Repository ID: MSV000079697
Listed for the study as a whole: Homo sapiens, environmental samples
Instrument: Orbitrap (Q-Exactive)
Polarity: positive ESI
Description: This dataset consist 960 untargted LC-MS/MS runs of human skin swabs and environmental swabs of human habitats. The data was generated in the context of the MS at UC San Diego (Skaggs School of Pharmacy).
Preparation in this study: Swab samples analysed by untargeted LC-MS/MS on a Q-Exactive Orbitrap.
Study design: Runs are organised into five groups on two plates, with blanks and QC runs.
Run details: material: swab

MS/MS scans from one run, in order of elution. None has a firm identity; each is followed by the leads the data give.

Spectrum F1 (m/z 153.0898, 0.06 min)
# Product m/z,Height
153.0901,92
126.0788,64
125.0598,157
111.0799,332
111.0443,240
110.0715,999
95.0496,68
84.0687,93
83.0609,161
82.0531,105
Likely formula C9H12O2 ([M+H]+, ion C9H13O2+).

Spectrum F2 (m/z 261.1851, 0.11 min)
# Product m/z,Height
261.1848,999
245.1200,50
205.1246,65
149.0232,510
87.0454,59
Best ion formula, uncertain: C17H25O2+. This scan alone may not settle the call.

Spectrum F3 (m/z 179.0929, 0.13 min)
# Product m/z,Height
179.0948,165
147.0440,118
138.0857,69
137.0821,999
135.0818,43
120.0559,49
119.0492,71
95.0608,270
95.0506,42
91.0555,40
Best ion formula, uncertain: C8H11N4O+. This scan alone may not settle the call. Estimated probability 0.78.
Fragment ions: 179.0948 C8H11N4O+ (precursor); 137.0821 C6H9N4+; 120.0559 C6H6N3+; 95.0608 C5H7N2+

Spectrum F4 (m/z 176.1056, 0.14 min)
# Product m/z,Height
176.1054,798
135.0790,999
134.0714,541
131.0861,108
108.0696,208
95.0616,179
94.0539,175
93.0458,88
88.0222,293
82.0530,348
By mass alone: 134.0714 C7H8N3+, 131.0861 C10H11+. Formula: undetermined. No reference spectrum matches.

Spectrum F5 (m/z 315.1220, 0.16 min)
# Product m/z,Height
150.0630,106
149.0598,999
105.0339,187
[M+H]+ of C18H18O5; probably Diethylene glycol dibenzoate, O=C(OCCOCCOC(=O)c1ccccc1)c1ccccc1 or a near isomer. Estimated probability 0.89.
Candidates for C18H18O5 [M+H]+, with the chance of each: Diethylene glycol dibenzoate, O=C(OCCOCCOC(=O)c1ccccc1)c1ccccc1: 0.42; other: 0.58
Fragment ions: 149.0598 C9H9O2+; 105.0339 C7H5O+

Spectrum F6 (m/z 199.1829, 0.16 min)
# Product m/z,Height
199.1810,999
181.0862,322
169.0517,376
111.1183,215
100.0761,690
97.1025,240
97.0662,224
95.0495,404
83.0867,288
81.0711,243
By mass alone: 100.0761 C5H10NO+. Formula: undetermined. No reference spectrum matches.

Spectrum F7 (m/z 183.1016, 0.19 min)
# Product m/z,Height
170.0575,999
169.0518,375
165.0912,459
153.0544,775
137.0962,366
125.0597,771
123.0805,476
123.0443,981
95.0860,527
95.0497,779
Likely formula C10H14O3 ([M+H]+, ion C10H15O3+). Estimated probability 0.85.
Fragment ions: 165.0912 C10H13O2+; 153.0544 C8H9O3+; 137.0962 C9H13O+; 125.0597 C7H9O2+; 123.0443 C7H7O2+; 95.0860 C7H11+; 95.0497 C6H7O+

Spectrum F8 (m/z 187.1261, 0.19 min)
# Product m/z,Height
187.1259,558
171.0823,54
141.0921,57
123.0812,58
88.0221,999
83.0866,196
Tentatively 3-cyclohexyl-1,1-dimethylthiourea, CN(C)C(=S)NC1CCCCC1 (C9H18N2S, [M+H]+). Estimated probability 0.65.
Candidates for C9H18N2S [M+H]+, with the chance of each: 3-cyclohexyl-1,1-dimethylthiourea, CN(C)C(=S)NC1CCCCC1: 0.65; other: 0.35
Fragment ions: 187.1259 C9H19N2S+ (precursor); 88.0221 C3H6NS+; 83.0866 C6H11+

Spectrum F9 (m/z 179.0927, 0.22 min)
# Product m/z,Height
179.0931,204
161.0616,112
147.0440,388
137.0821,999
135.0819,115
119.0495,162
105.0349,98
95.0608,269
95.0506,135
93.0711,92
Best ion formula, uncertain: C8H11N4O+. This scan alone may not settle the call. Estimated probability 0.78.
Fragment ions: 179.0931 C8H11N4O+ (precursor); 137.0821 C6H9N4+; 95.0608 C5H7N2+

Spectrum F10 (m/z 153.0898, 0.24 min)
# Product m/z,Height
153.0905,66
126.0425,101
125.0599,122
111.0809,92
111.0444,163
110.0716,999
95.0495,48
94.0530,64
Likely formula C9H12O2 ([M+H]+, ion C9H13O2+).

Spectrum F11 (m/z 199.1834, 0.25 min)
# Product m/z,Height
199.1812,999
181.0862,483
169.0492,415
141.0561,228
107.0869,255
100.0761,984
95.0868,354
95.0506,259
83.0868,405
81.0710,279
Formula: undetermined. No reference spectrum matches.

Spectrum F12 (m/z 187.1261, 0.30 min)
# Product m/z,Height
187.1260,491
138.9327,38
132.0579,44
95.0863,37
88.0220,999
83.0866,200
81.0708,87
Tentatively 3-cyclohexyl-1,1-dimethylthiourea, CN(C)C(=S)NC1CCCCC1 (C9H18N2S, [M+H]+). Estimated probability 0.65.
Candidates for C9H18N2S [M+H]+, with the chance of each: 3-cyclohexyl-1,1-dimethylthiourea, CN(C)C(=S)NC1CCCCC1: 0.65; other: 0.35
Fragment ions: 187.1260 C9H19N2S+ (precursor); 88.0220 C3H6NS+; 83.0866 C6H11+; 81.0708 C6H9+

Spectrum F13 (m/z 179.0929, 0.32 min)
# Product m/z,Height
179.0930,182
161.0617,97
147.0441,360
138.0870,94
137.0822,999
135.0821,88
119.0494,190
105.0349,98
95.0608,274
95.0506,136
Best ion formula, uncertain: C8H11N4O+. This scan alone may not settle the call. Estimated probability 0.78.
Fragment ions: 179.0930 C8H11N4O+ (precursor); 137.0822 C6H9N4+; 95.0608 C5H7N2+

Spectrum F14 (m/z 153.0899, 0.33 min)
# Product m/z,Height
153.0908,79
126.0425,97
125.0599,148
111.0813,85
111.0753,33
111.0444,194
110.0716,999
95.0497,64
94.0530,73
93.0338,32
Likely formula C9H12O2 ([M+H]+, ion C9H13O2+).

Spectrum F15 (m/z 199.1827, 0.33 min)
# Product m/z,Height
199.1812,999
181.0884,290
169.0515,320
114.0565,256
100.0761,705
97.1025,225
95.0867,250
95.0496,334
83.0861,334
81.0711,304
By mass alone: 100.0761 C5H10NO+, 83.0861 C6H11+. Formula: undetermined. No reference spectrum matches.

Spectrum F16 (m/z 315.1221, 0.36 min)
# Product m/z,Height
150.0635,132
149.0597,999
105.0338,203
[M+H]+ of C18H18O5; probably Diethylene glycol dibenzoate, O=C(OCCOCCOC(=O)c1ccccc1)c1ccccc1 or a near isomer. Estimated probability 0.89.
Candidates for C18H18O5 [M+H]+, with the chance of each: Diethylene glycol dibenzoate, O=C(OCCOCCOC(=O)c1ccccc1)c1ccccc1: 0.42; other: 0.58
Fragment ions: 149.0597 C9H9O2+; 105.0338 C7H5O+

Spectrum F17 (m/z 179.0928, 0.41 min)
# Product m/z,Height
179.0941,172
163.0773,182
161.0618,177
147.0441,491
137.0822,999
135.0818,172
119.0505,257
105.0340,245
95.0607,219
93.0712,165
Best ion formula, uncertain: C8H11N4O+. This scan alone may not settle the call.

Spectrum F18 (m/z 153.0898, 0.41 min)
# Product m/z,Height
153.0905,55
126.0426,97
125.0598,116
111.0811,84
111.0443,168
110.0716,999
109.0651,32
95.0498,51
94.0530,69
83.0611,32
Likely formula C9H12O2 ([M+H]+, ion C9H13O2+).

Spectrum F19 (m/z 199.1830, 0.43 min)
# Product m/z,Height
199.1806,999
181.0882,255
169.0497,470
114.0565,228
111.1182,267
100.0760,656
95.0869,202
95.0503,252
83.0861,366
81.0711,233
By mass alone: 83.0861 C6H11+. Formula: undetermined. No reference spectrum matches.

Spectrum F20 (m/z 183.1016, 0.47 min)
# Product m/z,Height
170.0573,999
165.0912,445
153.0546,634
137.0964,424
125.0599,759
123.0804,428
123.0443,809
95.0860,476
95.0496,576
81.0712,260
Likely formula C10H14O3 ([M+H]+, ion C10H15O3+). Estimated probability 0.85.
Fragment ions: 165.0912 C10H13O2+; 153.0546 C8H9O3+; 137.0964 C9H13O+; 125.0599 C7H9O2+; 123.0443 C7H7O2+; 95.0860 C7H11+; 95.0496 C6H7O+

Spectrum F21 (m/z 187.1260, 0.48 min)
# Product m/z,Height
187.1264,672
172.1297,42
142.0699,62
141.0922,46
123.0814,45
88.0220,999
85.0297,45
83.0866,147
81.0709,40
Tentatively 3-cyclohexyl-1,1-dimethylthiourea, CN(C)C(=S)NC1CCCCC1 (C9H18N2S, [M+H]+). Estimated probability 0.64.
Candidates for C9H18N2S [M+H]+, with the chance of each: 3-cyclohexyl-1,1-dimethylthiourea, CN(C)C(=S)NC1CCCCC1: 0.64; other: 0.36
Fragment ions: 187.1264 C9H19N2S+ (precursor); 88.0220 C3H6NS+; 83.0866 C6H11+; 81.0709 C6H9+

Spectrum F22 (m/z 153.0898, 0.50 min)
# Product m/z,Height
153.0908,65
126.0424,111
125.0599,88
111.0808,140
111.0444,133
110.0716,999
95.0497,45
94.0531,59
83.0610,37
Likely formula C9H12O2 ([M+H]+, ion C9H13O2+).

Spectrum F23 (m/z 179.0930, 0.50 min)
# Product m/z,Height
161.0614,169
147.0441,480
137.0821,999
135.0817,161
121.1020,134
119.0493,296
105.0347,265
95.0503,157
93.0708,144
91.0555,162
Best ion formula, uncertain: C8H11N4O+. This scan alone may not settle the call.

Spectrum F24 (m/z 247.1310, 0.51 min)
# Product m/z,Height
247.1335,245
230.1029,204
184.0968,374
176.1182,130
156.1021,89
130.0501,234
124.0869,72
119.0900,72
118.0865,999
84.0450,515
Best ion formula, uncertain: C13H20NaO3+. This ion alone may not settle the call. Some main peaks are unassigned, so the spectrum may be mixed.

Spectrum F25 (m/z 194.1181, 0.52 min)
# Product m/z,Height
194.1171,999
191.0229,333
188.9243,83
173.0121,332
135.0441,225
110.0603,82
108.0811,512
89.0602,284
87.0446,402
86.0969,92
Likely formula C11H15NO2 ([M+H]+, ion C11H16NO2+). This scan alone may not settle the call. Estimated probability 0.73.
Fragment ions: 194.1171 C11H16NO2+ (precursor); 135.0441 C8H7O2+; 110.0603 C6H8NO+; 108.0811 C7H10N+; 87.0446 C4H7O2+; 86.0969 C5H12N+

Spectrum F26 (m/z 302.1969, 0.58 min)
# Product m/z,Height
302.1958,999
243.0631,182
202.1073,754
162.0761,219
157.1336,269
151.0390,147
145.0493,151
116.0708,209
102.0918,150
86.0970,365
Tentatively CC1(C)CC(OC(=O)CCC(=O)O)CC(C)(C)N1CCO (C15H27NO5, [M+H]+). This scan alone may not settle the call. Estimated probability 0.62.
Candidates for C15H27NO5 [M+H]+, with the chance of each: CC1(C)CC(OC(=O)CCC(=O)O)CC(C)(C)N1CCO: 0.62; other: 0.38
Fragment ions: 302.1958 C15H28NO5+ (precursor); 202.1073 C9H16NO4+; 162.0761 C6H12NO4+; 151.0390 C8H7O3+; 145.0493 C6H9O4+; 116.0708 C5H10NO2+; 102.0918 C5H12NO+; 86.0970 C5H12N+

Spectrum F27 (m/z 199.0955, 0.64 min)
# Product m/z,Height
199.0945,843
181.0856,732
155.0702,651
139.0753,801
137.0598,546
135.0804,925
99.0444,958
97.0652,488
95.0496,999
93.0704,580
Losses from the precursor: H2O to 181.0856, C2H4O2 to 139.0753. By mass alone: 99.0444 C5H7O2+, 97.0652 C6H9O+, 95.0496 C6H7O+, 93.0704 C7H9+. Formula: undetermined. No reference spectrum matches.

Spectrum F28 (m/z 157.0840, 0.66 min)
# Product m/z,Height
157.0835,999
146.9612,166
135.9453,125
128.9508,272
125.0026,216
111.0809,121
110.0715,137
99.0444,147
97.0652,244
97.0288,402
Best ion formula, uncertain: C6H14NaO3+. The call may need more than this one scan.

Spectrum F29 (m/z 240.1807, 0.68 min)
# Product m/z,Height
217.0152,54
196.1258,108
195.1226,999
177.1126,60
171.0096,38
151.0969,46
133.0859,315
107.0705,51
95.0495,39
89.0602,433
Likely 3,6,9,12-Tetraoxatetradecan-1-ol, CCOCCOCCOCCOCCO (C10H22O5, [M+NH4]+). Likely class: Organooxygen compounds. Estimated probability 0.71.
Candidates for C10H22O5 [M+NH4]+, with the chance of each: 3,6,9,12-Tetraoxatetradecan-1-ol, CCOCCOCCOCCOCCO: 0.71; other: 0.29
Fragment ions: 195.1226 C8H19O5+; 177.1126 C8H17O4+; 151.0969 C6H15O4+; 107.0705 C4H11O3+; 89.0602 C4H9O2+

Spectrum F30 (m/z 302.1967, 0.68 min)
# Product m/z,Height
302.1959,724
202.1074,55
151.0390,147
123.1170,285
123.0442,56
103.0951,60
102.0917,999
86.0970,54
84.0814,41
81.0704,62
Tentatively CC1(C)CC(OC(=O)CCC(=O)O)CC(C)(C)N1CCO (C15H27NO5, [M+H]+). Estimated probability 0.63.
Candidates for C15H27NO5 [M+H]+, with the chance of each: CC1(C)CC(OC(=O)CCC(=O)O)CC(C)(C)N1CCO: 0.63; CC1(C)CC(O)CC(C)(C)N1CCOC(=O)CCC(=O)O: 0.05; CCON1C(C)(C)CC(OC(=O)CCC(=O)O)CC1(C)C: 0.04; CC(O)N1C(C)(C)CC(OC(=O)CCC(=O)O)CC1(C)C: 0.03; other: 0.25
Fragment ions: 302.1959 C15H28NO5+ (precursor); 202.1074 C9H16NO4+; 151.0390 C8H7O3+; 123.1170 C9H15+; 123.0442 C7H7O2+; 102.0917 C5H12NO+; 86.0970 C5H12N+; 84.0814 C5H10N+; 81.0704 C6H9+

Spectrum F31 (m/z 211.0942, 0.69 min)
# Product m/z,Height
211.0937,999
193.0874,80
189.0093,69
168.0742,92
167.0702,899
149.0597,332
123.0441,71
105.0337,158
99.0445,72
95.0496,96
Best ion formula, uncertain: C9H16NaO4+. This scan alone may not settle the call.

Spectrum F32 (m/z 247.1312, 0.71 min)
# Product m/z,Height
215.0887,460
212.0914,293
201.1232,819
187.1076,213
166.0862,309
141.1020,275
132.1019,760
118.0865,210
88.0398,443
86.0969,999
By mass alone: 88.0398 C3H6NO2+, 86.0969 C5H12N+. Often a marker: 86.0969 (leucine or isoleucine immonium); isomers are possible. Formula: undetermined. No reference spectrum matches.

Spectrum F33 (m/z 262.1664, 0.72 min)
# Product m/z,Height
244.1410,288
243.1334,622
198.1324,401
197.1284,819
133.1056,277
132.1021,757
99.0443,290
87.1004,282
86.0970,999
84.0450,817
By mass alone: 132.1021 C6H14NO2+, 99.0443 C5H7O2+, 86.0970 C5H12N+, 84.0450 C4H6NO+. Often a marker: 86.0970 (leucine or isoleucine immonium), 84.0450 (glutamate or glutamine fragment); isomers are possible. Formula: undetermined. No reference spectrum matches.

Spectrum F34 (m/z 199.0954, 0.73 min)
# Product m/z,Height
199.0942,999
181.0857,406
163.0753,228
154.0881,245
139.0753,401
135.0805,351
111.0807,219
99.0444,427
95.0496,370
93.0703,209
Losses from the precursor: H2O to 181.0857, 2 H2O to 163.0753, C2H4O2 to 139.0753. By mass alone: 111.0807 C7H11O+, 99.0444 C5H7O2+, 95.0496 C6H7O+, 93.0703 C7H9+. Formula: undetermined. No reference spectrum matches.
